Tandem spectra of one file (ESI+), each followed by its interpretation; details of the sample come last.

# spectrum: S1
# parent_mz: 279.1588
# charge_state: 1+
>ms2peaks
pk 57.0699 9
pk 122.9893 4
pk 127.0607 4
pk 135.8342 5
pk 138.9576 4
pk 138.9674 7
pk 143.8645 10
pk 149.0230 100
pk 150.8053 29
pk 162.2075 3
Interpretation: C16H23O4+; most likely C16H22O4 as [M+H]+. No structure assigned. Class: Benzene and substituted derivatives. RT = 11.7 min.
Assigned peaks: 149.0230 C8H5O3+; 57.0699 C4H9+
Possible structures for C16H22O4 [M+H]+ (probability): Dibutyl phthalate, CCCCOC(=O)c1ccccc1C(=O)OCCCC: 0.30; Diisobutyl phthalate, CC(C)COC(=O)c1ccccc1C(=O)OCC(C)C: 0.07; MEHP, CCCCC(CC)COC(=O)c1ccccc1C(=O)O: 0.04; Octyl hydrogen phthalate, CCCCCCCCOC(=O)c1ccccc1C(=O)O: 0.03; not listed: 0.56

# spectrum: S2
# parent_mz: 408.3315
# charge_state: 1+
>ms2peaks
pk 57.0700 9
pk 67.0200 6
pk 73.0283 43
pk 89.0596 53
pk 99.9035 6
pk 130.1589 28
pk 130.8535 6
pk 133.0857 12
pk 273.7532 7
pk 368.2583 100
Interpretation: Small ions: 133.0857 C6H13O3+, 130.1589 C8H20N+, 89.0596 C4H9O2+, 73.0283 C3H5O2+, 57.0700 C4H9+. Often a marker: 89.0596 (polyethylene glycol unit); isomers are possible. No confident formula. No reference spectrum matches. RT = 11.9 min

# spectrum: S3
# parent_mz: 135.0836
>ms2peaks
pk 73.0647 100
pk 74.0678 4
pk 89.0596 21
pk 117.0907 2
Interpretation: C6H15OS+; most likely C6H14OS as [M+H]+. No structure assigned. RT = 11.9 min.
Assigned peaks: 73.0647 C4H9O+ (loss of C2H6S)

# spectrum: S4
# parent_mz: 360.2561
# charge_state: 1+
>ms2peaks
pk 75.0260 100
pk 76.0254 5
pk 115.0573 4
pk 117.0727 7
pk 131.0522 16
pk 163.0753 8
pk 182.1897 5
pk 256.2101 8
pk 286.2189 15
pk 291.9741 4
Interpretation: Best ion formula, uncertain: C19H38NO3S+. This ion alone may not settle the call. RT = 12.0 min.
Assigned peaks: 286.2189 C16H32NOS+ (loss of C3H6O2); 256.2101 C15H30NS+; 182.1897 C12H24N+; 163.0753 C10H11O2+; 131.0522 C6H11OS+; 117.0727 C6H13S+; 115.0573 C6H11S+; 75.0260 C3H7S+

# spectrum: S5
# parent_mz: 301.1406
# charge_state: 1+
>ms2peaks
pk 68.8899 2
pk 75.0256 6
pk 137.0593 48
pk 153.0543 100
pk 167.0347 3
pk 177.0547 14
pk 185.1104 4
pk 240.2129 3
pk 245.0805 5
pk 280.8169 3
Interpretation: Best ion formula, uncertain: C16H22NaO4+. This ion alone may not settle the call. RT = 12.1 min.
Assigned peaks: 177.0547 C10H9O3+; 153.0543 C8H9O3+; 137.0593 C8H9O2+

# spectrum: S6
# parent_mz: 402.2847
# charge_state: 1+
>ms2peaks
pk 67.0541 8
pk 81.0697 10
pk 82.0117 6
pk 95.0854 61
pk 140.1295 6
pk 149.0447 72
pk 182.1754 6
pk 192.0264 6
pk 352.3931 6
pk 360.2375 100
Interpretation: Losses from the precursor: C3H6 to 360.2375. Small ions: 95.0854 C7H11+, 81.0697 C6H9+, 67.0541 C5H7+. No confident formula. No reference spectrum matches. RT = 12.1 min

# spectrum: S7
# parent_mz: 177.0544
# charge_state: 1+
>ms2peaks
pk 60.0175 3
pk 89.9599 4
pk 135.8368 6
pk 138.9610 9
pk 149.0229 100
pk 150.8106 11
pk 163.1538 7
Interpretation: Best ion formula, uncertain: C10H9O3+. RT = 12.2 min.
Assigned peaks: 149.0229 C8H5O3+ (loss of C2H4)
Possible structures (probability): Monoethyl phthalate, CCOC(=O)c1ccccc1C(=O)O as [M+H-H2O]+: 0.20; 4-(1,3-dioxol-2-yl)benzaldehyde, O=Cc1ccc(C2OC=CO2)cc1 as [M+H]+: 0.10; not listed: 0.70

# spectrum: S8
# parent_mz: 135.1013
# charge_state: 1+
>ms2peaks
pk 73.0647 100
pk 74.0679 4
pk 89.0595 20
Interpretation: Likely 2-(2-Ethoxyethoxy)ethanol, CCOCCOCCO (C6H14O3, [M+H]+). Class: Organooxygen compounds. RT = 12.2 min.
Assigned peaks: 89.0595 C4H9O2+ (loss of C2H6O); 73.0647 C4H9O+ from *CCOCC
Possible structures for C6H14O3 [M+H]+ (probability): 2-(2-Ethoxyethoxy)ethanol, CCOCCOCCO: 0.80; not listed: 0.20

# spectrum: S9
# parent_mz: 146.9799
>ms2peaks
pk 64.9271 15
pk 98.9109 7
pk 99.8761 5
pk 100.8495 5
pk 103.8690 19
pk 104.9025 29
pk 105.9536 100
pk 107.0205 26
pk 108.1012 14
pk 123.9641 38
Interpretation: Likely inorganic or metal-containing ion. RT = 12.2 min

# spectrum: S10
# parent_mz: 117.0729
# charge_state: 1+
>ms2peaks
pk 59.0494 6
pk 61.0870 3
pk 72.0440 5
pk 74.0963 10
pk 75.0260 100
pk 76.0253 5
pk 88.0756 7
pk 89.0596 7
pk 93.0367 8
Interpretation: Best ion formula, uncertain: C6H13S+. Possibly formed in the source. RT = 12.3 min.
Assigned peaks: 75.0260 C3H7S+ (loss of C3H6)

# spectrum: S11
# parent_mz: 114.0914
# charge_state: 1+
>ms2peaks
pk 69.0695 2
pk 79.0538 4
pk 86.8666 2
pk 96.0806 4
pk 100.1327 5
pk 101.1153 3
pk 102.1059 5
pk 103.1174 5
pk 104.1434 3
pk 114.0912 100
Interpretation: C6H12NO+; most likely C6H11NO as [M+H]+. No structure assigned. RT = 12.5 min

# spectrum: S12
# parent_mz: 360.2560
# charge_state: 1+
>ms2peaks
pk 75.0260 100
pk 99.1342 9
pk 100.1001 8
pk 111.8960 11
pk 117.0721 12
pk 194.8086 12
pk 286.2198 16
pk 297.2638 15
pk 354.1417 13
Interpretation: Best ion formula, uncertain: C19H38NO3S+. RT = 12.8 min.
Assigned peaks: 286.2198 C16H32NOS+ (loss of C3H6O2); 117.0721 C6H13S+; 75.0260 C3H7S+

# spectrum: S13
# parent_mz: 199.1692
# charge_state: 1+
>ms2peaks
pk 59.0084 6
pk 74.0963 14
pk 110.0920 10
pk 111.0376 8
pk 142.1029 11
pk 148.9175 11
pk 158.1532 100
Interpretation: C12H23O2+; most likely C12H22O2 as [M+H]+. No structure assigned. Some main peaks are unassigned, so the spectrum may be mixed. RT = 13.0 min

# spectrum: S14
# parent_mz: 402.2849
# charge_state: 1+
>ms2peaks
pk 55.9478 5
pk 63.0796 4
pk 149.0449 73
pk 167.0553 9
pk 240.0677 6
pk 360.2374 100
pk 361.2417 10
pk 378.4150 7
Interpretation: Likely siloxane background ion. RT = 13.0 min

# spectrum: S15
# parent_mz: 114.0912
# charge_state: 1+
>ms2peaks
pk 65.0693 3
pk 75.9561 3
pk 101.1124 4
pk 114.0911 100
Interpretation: The ion is C6H12NO+. RT = 13.0 min

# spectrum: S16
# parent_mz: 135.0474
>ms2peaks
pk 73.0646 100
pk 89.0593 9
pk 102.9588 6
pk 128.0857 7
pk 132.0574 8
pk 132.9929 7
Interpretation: C5H11O2S+; most likely C5H10O2S as [M+H]+. No structure assigned. RT = 13.4 min.
Assigned peaks: 89.0593 C4H9O2+ (loss of CH2S); 73.0646 C4H9O+ (loss of CH2OS)
Possible structures for C5H10O2S [M+H]+ (probability): 2-methoxy-2-methylpropanethioic S-acid, COC(C)(C)C(=O)S: 0.11; 3-hydroxy-2,2-dimethylpropanethioic S-acid, CC(C)(CO)C(=O)S: 0.05; O-(3-methoxypropyl) methanethioate, COCCCOC=S: 0.04; not listed: 0.80

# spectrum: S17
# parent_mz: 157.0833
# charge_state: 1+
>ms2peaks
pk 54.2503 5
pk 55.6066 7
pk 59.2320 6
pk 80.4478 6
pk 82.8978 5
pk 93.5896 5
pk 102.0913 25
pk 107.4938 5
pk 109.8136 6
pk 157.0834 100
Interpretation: The ion is C6H14NaO3+. This ion alone may not settle the call. RT = 13.5 min

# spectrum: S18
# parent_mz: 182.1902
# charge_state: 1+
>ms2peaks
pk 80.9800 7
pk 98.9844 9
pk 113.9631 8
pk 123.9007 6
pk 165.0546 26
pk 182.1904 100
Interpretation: Best ion formula, uncertain: C12H24N+. RT = 13.6 min

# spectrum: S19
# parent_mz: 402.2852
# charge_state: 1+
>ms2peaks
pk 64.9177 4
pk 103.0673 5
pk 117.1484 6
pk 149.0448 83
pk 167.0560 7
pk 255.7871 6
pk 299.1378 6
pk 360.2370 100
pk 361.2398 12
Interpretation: Likely siloxane background ion. RT = 13.6 min

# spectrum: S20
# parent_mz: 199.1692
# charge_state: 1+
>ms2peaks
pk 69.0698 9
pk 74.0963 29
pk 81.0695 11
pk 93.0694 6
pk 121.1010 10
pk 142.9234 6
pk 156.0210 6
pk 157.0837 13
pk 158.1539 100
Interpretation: C12H23O2+; most likely C12H22O2 as [M+H]+. No structure assigned. Some main peaks are unassigned, so the spectrum may be mixed. RT = 13.6 min

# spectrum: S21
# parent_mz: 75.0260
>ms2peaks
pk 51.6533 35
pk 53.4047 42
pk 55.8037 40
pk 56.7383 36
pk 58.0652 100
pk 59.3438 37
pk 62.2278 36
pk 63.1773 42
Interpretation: Best ion formula, uncertain: C3H7S+. Possibly formed in the source. RT = 13.6 min

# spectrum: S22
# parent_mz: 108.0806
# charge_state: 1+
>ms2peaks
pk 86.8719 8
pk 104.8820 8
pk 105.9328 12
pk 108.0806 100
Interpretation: The ion is C7H10N+. RT = 13.7 min

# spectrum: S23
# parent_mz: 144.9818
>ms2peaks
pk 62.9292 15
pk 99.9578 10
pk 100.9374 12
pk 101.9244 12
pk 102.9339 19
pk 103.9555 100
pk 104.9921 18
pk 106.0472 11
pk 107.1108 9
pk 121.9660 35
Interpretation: Likely inorganic or metal-containing ion. RT = 13.7 min

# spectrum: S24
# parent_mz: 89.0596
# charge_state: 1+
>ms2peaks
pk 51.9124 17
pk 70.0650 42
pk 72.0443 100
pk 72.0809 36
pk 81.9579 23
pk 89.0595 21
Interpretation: No confident formula. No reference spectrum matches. RT = 14.0 min

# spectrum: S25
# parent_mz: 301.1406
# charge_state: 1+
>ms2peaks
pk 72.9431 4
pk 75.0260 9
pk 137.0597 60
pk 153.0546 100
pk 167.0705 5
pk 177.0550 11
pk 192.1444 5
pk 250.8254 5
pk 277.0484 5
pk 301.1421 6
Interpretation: C16H22NaO4+; most likely C16H22O4 as [M+Na]+. No structure assigned. Class: Benzene and substituted derivatives. This ion alone may not settle the call. RT = 14.0 min.
Assigned peaks: 301.1421 C16H22NaO4+ (precursor); 177.0550 C10H9O3+; 167.0705 C9H11O3+; 153.0546 C8H9O3+; 137.0597 C8H9O2+

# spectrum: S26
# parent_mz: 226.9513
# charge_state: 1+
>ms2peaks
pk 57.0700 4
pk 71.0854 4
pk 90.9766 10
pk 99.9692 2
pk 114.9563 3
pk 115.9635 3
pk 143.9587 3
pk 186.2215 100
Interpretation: Likely inorganic or metal-containing ion. RT = 14.0 min

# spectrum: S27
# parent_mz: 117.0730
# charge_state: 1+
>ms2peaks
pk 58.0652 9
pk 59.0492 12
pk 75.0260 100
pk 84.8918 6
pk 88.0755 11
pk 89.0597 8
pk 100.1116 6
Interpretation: Losses from the precursor: C3H6 to 75.0260. No confident formula. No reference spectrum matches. RT = 14.1 min

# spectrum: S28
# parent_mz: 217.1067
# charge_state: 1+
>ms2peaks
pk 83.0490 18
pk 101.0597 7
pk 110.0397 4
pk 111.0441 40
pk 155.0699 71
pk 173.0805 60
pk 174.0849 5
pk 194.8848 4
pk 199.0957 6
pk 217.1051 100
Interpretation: Formula candidates: C10H17O5+, score 0.83. The first would be C10H16O5 as [M+H]+. Assuming C10H17O5+: peaks explained: 199.0957 C10H15O4+, 173.0805 C8H13O4+, 155.0699 C8H11O3+, 111.0441 C6H7O2+, 101.0597 C5H9O2+, 83.0490 C5H7O+. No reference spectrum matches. RT = 14.1 min

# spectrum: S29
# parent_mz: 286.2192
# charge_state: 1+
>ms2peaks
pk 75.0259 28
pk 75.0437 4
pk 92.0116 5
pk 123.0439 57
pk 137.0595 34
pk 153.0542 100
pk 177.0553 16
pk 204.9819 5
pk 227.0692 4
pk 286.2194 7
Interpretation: Best ion formula, uncertain: C16H32NOS+. This ion alone may not settle the call. Some main peaks are unassigned, so the spectrum may be mixed. RT = 14.3 min

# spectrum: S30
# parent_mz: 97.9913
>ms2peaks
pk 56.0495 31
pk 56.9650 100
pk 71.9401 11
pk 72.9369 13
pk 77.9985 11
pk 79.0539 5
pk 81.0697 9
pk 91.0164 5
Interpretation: Likely inorganic or metal-containing ion. This scan alone may not settle the call. RT = 14.3 min

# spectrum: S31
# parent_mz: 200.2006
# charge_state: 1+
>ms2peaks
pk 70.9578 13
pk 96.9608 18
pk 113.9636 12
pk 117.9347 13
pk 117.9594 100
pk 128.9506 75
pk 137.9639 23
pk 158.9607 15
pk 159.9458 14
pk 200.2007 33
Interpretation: Likely inorganic or metal-containing ion. RT = 14.4 min

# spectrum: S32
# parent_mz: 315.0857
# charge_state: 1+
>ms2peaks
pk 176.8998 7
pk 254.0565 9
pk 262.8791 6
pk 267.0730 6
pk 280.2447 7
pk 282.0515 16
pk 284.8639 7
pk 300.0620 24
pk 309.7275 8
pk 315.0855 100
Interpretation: C17H15O6+; most likely C17H14O6 as [M+H]+. No structure assigned. RT = 14.4 min

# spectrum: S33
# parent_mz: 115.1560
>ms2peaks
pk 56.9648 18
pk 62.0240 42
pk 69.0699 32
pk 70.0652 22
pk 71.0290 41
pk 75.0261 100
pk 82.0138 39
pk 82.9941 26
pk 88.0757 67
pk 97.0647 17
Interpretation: No confident formula. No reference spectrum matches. RT = 14.5 min

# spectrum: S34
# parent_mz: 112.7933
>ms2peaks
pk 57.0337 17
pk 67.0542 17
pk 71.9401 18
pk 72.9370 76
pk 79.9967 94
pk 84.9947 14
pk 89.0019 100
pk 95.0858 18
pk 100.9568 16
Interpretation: No confident formula. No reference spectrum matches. RT = 14.5 min

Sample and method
Organisms in the study include: Aspergillaceae sp., Meruliaceae sp.
Mass spectrometer: Q Exactive Plus
Run details: material: unwetted wood shavings; extract: 50/50 methanol/water
Study: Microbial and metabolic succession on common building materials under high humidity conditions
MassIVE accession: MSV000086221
